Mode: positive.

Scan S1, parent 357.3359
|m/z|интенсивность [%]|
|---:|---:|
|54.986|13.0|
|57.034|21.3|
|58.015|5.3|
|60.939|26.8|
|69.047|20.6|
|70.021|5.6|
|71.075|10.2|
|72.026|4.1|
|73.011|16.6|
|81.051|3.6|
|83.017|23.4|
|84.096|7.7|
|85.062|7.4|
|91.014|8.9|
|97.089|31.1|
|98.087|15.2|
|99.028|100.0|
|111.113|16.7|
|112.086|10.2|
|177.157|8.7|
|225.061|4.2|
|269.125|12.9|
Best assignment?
The ion is C22H45O3+. A better scan would help confirm this. Some main peaks are unassigned, so the spectrum may be mixed. Retention time: 18.1 min.

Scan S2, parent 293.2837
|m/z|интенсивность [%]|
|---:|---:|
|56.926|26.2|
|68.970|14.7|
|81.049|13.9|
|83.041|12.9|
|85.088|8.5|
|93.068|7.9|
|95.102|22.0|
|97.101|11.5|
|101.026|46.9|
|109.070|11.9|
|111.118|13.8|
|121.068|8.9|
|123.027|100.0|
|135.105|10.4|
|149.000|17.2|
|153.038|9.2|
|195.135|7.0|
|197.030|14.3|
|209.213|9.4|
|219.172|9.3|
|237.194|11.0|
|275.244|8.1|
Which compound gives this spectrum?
No confident match or formula. Retention time: 18.2 min.

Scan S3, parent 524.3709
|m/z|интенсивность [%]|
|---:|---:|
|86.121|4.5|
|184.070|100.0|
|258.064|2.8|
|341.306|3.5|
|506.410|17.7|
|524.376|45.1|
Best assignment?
The ion is C26H55NO7P+. Retention time: 18.2 min.

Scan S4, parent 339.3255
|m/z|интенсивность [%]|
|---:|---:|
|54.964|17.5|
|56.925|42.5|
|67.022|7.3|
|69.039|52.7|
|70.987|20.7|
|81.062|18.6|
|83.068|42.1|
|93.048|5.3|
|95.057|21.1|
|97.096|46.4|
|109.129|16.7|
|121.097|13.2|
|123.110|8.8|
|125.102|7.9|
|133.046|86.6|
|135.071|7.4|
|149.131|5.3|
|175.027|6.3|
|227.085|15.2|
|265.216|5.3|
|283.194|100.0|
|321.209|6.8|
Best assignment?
The ion is C22H43O2+. A better scan would help confirm this. Some main peaks are unassigned, so the spectrum may be mixed. Retention time: 18.2 min.

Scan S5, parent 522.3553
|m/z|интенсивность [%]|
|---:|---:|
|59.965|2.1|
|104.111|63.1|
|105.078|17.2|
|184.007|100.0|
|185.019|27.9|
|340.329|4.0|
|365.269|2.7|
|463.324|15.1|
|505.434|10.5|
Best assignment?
Tentative composition C26H53NO7P+. Retention time: 18.2 min.

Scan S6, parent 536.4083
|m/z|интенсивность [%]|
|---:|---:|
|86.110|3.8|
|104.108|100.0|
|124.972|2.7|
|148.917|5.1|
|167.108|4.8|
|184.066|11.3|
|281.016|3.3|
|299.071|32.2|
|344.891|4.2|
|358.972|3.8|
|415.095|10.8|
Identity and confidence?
The ion is C28H59NO6P+. A better scan would help confirm this. Retention time: 18.2 min.

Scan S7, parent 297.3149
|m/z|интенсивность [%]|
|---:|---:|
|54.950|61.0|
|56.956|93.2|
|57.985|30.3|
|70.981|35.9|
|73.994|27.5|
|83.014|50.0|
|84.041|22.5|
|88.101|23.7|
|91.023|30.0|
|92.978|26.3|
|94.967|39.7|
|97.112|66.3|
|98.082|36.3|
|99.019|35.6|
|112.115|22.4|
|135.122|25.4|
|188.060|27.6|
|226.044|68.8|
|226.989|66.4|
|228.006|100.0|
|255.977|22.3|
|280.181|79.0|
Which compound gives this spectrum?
The ion is C20H41O+. A better scan would help confirm this. Some main peaks are unassigned, so the spectrum may be mixed. Retention time: 18.2 min.

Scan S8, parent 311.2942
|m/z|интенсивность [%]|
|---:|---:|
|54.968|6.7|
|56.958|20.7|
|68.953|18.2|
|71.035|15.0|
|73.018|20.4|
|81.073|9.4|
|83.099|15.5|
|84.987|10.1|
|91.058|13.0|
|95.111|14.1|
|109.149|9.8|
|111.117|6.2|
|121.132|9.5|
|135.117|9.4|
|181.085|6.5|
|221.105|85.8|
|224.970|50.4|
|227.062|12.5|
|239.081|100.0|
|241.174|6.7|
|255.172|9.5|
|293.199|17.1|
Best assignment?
Fragments: 135.117 C10H15+, 111.117 C8H15+. Tentative composition C20H39O2+. Some main peaks are unassigned, so the spectrum may be mixed. Retention time: 18.2 min.

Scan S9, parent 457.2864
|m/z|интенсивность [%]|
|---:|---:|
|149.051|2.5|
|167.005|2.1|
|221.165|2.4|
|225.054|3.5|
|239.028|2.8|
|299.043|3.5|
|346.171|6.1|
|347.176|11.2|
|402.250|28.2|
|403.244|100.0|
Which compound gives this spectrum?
Tentative composition C28H42O3P+. A better scan would help confirm this. Some main peaks are unassigned, so the spectrum may be mixed. Retention time: 18.2 min.

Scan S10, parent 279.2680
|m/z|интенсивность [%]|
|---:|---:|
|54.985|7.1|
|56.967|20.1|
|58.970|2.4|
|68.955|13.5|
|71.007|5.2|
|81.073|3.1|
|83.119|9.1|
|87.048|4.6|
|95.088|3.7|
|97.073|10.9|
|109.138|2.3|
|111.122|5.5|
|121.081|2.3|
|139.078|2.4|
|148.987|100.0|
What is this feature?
Tentative composition C19H35O+. The call may need more than this one scan. Some main peaks are unassigned, so the spectrum may be mixed. Retention time: 18.2 min.

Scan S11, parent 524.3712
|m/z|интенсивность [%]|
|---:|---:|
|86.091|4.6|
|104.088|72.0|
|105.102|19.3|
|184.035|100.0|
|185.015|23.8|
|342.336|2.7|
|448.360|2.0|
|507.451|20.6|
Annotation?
Tentative composition C26H55NO7P+. A better scan would help confirm this. Retention time: 18.2 min.

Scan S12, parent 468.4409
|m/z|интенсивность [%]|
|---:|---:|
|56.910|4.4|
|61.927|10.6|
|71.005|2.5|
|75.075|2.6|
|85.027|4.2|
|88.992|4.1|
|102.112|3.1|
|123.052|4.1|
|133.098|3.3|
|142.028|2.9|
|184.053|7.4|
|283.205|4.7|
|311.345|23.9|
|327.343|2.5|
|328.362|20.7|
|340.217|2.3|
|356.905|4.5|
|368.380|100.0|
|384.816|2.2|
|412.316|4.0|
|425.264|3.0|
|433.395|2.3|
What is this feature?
The ion is C29H58NO3+. A better scan would help confirm this. Some main peaks are unassigned, so the spectrum may be mixed. Retention time: 18.2 min.

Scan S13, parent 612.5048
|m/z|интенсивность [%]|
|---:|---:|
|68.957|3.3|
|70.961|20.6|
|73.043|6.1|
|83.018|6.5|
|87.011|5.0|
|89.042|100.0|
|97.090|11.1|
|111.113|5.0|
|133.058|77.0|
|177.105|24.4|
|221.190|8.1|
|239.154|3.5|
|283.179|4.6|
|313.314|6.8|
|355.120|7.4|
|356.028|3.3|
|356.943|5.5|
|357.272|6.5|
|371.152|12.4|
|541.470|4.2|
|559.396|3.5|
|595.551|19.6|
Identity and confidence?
The ion is C32H70NO9+. A better scan would help confirm this. Some main peaks are unassigned, so the spectrum may be mixed. Retention time: 18.2 min.

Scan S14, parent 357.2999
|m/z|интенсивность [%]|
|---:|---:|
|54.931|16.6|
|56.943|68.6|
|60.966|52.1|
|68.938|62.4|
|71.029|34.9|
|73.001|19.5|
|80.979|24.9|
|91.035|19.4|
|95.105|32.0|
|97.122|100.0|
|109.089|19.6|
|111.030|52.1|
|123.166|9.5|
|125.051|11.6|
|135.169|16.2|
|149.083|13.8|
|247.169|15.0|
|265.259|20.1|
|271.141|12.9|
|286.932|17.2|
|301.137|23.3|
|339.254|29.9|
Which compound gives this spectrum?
The ion is C21H41O4+. A better scan would help confirm this. Some main peaks are unassigned, so the spectrum may be mixed. Retention time: 18.2 min.

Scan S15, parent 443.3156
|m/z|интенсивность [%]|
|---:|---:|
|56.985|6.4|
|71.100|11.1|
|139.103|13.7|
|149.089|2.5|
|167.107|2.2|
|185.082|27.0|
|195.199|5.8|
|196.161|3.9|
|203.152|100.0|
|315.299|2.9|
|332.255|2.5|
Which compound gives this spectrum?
Tentative composition C28H43O4+. A better scan would help confirm this. Some main peaks are unassigned, so the spectrum may be mixed. Retention time: 18.2 min.

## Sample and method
Species: Homo sapiens
Instrument: Orbitrap Eclipse
This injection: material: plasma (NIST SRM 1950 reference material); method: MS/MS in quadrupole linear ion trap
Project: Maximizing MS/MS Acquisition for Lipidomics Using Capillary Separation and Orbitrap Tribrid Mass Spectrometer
